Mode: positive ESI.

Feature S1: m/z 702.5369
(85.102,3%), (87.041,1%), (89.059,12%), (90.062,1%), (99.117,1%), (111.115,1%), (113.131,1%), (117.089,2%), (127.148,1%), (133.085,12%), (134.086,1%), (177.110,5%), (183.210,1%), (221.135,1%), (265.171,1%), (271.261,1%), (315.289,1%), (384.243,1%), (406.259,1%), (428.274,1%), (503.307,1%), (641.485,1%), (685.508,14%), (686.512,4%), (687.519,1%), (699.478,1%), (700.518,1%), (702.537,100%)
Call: Precursor loses NH3 to 685.508. Small ions: 133.085 C6H13O3+, 127.148 C9H19+, 89.059 C4H9O2+. Formula: undetermined. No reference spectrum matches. Observed at 542 s.

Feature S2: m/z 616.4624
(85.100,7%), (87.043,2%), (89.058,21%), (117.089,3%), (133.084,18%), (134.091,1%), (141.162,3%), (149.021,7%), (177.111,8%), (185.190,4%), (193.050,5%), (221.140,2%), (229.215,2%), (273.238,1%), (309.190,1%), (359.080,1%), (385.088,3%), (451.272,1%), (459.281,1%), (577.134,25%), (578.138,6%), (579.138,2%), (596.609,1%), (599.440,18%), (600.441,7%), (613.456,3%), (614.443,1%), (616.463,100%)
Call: Small ions: 87.043 C4H7O2+, 85.100 C6H13+. Formula: undetermined. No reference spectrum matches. Observed at 495 s.

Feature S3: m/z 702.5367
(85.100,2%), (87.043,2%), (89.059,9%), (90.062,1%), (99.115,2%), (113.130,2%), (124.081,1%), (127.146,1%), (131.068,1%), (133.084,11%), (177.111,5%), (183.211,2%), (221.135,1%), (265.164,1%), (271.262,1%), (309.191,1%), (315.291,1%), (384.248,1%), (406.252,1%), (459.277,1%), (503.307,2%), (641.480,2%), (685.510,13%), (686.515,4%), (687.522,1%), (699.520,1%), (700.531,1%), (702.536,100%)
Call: Small ions: 89.059 C4H9O2+, 87.043 C4H7O2+. Formula: undetermined. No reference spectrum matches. Observed at 562 s.

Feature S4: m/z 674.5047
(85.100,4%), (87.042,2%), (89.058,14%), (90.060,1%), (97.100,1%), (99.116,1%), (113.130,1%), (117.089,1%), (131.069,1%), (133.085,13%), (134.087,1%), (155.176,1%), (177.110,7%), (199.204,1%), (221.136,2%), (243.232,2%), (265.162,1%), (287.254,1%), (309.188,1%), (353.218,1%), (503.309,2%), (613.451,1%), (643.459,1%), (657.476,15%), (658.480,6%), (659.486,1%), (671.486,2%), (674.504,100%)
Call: [M+NH4]+ of C33H68O12; a weak lead is CCCCCCCCCCCOCCOCCOCCOCCOCCOCCOCCOCCOCCOCCOCCO or something close to it. Likely class: Organooxygen compounds. Confidence 0.58. Observed at 520 s.
Structure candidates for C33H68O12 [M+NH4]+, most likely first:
- CCCCCCCCCCCOCCOCCOCCOCCOCCOCCOCCOCCOCCOCCOCCO 58%
- not listed 42%
Peak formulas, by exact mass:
- 85.100 = C6H13+
- 89.058 = C4H9O2+
- 97.100 = C7H13+
- 99.116 = C7H15+
- 117.089 = C6H13O2+
- 131.069 = C6H11O3+
- 133.085 = C6H13O3+
- 199.204 = C13H27O+
- 221.136 = C10H21O5+
- 265.162 = C12H25O6+
- 309.188 = C14H29O7+
- 643.459 = C32H67O12+ loss of CH5N
- 657.476 = C33H69O12+ loss of NH3

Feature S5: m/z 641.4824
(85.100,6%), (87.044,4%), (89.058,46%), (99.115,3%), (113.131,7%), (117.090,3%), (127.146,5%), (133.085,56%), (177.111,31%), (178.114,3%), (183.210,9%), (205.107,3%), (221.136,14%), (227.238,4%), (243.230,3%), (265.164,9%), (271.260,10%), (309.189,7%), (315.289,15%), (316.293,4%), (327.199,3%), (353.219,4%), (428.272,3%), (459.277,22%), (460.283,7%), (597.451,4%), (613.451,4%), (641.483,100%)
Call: Small ions: 113.131 C8H17+, 87.044 C4H7O2+, 85.100 C6H13+. Formula: undetermined. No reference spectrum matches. Observed at 549 s.

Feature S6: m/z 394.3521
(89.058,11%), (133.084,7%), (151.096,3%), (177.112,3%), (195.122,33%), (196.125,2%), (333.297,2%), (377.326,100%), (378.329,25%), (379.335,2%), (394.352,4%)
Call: The ion is C21H48NO5+. A better scan would help confirm this. Observed at 566 s.

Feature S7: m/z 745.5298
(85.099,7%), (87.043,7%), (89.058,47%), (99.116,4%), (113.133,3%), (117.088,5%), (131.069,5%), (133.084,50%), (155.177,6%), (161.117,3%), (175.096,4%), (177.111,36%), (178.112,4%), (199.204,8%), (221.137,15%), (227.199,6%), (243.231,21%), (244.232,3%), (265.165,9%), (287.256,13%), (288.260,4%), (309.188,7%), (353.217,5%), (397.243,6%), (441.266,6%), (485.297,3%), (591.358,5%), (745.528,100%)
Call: Small ions: 161.117 C8H17O3+, 131.069 C6H11O3+, 99.116 C7H15+. Formula: undetermined. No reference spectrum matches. Observed at 519 s.

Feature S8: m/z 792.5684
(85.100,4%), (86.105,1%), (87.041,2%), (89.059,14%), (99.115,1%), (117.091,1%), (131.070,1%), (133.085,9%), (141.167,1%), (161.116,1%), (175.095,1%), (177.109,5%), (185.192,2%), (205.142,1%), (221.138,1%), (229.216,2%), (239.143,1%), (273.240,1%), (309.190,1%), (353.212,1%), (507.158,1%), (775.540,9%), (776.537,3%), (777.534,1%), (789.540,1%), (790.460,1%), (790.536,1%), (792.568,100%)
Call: Precursor loses NH3 to 775.540. Small ions: 131.070 C6H11O3+, 89.059 C4H9O2+, 85.100 C6H13+. Formula: undetermined. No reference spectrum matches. Observed at 496 s.

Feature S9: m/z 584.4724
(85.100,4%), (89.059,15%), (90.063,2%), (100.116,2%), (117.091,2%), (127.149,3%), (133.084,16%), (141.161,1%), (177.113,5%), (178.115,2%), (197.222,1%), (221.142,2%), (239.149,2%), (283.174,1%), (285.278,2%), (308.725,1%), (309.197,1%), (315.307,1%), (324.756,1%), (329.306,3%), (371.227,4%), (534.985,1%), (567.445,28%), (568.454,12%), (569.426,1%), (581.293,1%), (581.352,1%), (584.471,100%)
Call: Tentative composition C30H66NO9+. A better scan would help confirm this. Observed at 581 s.

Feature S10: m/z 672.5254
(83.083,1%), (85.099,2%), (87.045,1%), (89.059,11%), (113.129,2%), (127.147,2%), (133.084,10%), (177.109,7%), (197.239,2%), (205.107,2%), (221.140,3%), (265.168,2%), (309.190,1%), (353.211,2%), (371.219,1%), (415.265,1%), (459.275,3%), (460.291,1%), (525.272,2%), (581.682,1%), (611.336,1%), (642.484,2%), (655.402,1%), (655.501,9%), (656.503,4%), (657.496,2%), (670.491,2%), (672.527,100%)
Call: Small ions: 127.147 C9H19+, 89.059 C4H9O2+. Formula: undetermined. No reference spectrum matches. Observed at 579 s.

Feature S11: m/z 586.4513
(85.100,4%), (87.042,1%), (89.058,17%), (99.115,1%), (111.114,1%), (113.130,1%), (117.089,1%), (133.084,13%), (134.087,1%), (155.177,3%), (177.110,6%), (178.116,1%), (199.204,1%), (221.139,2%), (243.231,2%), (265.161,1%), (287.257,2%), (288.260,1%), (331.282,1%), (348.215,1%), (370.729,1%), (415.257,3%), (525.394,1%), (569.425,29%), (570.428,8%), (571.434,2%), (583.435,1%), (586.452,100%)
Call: The ion is C29H64NO10+. A better scan would help confirm this. Observed at 519 s.

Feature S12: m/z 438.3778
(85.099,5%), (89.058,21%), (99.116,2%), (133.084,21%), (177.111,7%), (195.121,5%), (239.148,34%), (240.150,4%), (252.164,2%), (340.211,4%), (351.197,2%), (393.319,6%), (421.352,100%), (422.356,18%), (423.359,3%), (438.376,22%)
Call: Tentative composition C23H52NO6+. The call may need more than this one scan. Observed at 559 s.

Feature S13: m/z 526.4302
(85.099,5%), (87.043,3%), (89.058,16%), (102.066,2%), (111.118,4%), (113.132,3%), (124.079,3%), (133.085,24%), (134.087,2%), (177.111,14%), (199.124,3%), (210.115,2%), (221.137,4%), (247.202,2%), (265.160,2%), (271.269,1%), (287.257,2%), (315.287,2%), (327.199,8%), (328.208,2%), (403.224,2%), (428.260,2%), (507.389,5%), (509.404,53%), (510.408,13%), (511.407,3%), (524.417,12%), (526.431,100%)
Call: Tentative composition C27H60NO8+. This ion alone may not settle the call. Observed at 534 s.

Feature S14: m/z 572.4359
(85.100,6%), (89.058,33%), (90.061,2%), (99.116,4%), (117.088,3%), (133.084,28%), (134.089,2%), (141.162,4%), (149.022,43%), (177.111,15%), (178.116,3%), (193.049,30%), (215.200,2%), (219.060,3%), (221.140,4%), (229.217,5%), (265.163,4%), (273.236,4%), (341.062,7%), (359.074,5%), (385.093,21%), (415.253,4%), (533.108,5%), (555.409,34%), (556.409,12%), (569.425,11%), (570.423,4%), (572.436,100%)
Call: Ion C28H62NO10+, likely [M+NH4]+ of C28H58O10; structure open. Observed at 497 s.

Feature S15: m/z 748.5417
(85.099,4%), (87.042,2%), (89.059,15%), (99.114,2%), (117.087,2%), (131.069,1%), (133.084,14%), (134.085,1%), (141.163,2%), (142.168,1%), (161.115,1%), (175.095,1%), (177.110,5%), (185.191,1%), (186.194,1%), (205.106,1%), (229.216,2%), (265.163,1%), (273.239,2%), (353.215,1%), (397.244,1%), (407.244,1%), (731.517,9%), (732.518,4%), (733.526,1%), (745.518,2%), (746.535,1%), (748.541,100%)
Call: Small ions: 141.163 C10H21+, 131.069 C6H11O3+, 89.059 C4H9O2+. Formula: undetermined. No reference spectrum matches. Observed at 495 s.

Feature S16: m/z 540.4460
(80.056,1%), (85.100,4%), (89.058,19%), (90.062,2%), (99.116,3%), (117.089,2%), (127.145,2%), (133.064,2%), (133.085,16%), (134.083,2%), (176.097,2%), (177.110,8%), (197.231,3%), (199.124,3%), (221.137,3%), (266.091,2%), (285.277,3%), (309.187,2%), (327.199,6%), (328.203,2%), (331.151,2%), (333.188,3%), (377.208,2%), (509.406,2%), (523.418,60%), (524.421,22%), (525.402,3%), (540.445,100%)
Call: [M+NH4]+ of C28H58O8; a weak lead is CCCCCCCCCCCCCCOCCOCCOCCOCCOCCOCCOCCO or something close to it. Confidence 0.61. Observed at 580 s.
Structure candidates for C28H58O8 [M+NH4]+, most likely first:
- CCCCCCCCCCCCCCOCCOCCOCCOCCOCCOCCOCCO 61%
- not listed 39%
Peak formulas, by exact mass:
- 85.100 = C6H13+
- 99.116 = C7H15+
- 285.277 = C18H37O2+
- 327.199 = C14H31O8+
- 523.418 = C28H59O8+ loss of NH3
- 540.445 = C28H62NO8+ (precursor)

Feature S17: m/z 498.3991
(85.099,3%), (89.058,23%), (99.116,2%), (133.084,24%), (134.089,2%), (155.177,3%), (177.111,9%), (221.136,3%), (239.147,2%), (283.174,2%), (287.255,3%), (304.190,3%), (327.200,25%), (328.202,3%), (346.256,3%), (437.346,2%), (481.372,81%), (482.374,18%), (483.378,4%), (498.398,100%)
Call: The ion is C25H56NO8+. Observed at 513 s.

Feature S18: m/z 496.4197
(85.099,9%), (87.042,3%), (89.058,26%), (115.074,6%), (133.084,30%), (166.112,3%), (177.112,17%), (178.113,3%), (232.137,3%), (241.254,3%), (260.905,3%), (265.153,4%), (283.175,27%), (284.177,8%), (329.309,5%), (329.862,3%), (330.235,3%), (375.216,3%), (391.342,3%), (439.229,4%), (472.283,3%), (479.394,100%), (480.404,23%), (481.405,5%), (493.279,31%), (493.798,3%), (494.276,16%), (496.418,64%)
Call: Tentative composition C26H58NO7+. A better scan would help confirm this. Observed at 581 s.

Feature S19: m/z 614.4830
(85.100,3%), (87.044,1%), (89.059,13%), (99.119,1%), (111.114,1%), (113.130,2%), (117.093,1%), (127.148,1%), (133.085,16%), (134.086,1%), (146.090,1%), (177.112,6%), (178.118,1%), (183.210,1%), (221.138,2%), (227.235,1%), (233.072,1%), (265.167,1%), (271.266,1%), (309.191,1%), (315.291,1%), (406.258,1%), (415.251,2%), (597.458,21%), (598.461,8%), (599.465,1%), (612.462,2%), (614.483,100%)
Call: Tentative composition C31H68NO10+. This ion alone may not settle the call. Confidence 0.76. Observed at 541 s.
Peak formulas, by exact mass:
- 85.100 = C6H13+
- 87.044 = C4H7O2+
- 89.059 = C4H9O2+
- 127.148 = C9H19+
- 133.085 = C6H13O3+
- 183.210 = C13H27+
- 221.138 = C10H21O5+
- 415.251 = C18H39O10+
- 614.483 = C31H68NO10+ (precursor)

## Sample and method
Mass spectrometer: maXis
Run type: blank
Method: maXis
Dataset: Standards and Controls Relating to Belizean Sediment Metabolome Analysis
Tags: Sediment metabolome
Accession: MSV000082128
